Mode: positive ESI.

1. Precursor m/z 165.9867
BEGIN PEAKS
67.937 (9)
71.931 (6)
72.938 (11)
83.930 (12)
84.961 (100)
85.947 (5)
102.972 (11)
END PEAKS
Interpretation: Reads as inorganic or metal-containing ion. Eluted at 818 s.

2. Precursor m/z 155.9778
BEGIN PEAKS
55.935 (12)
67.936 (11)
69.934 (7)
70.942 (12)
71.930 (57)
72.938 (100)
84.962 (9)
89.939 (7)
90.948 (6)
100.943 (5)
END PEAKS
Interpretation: Reads as inorganic or metal-containing ion. Eluted at 818 s.

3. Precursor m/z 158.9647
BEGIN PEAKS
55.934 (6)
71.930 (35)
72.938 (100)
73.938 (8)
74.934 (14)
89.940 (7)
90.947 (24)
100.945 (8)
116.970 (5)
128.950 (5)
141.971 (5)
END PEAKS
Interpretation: Reads as inorganic or metal-containing ion. Eluted at 825 s.

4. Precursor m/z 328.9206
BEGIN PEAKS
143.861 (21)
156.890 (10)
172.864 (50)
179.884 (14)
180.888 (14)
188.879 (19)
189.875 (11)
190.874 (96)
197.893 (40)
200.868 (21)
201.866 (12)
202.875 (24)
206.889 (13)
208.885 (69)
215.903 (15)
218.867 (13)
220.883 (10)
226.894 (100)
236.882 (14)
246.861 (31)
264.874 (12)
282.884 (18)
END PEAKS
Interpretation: Reads as inorganic or metal-containing ion. Eluted at 814 s.

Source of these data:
Sample origin: Homo sapiens
Acquired on: maXis
Preparation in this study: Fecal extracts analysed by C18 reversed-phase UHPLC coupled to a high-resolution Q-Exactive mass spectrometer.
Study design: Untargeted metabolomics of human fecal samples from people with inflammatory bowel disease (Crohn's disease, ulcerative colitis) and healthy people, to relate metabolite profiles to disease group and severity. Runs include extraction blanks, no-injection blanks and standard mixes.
Clinical group: Crohn's disease
Material: feces
Data set: IBD Severity Part 2 Human Samples
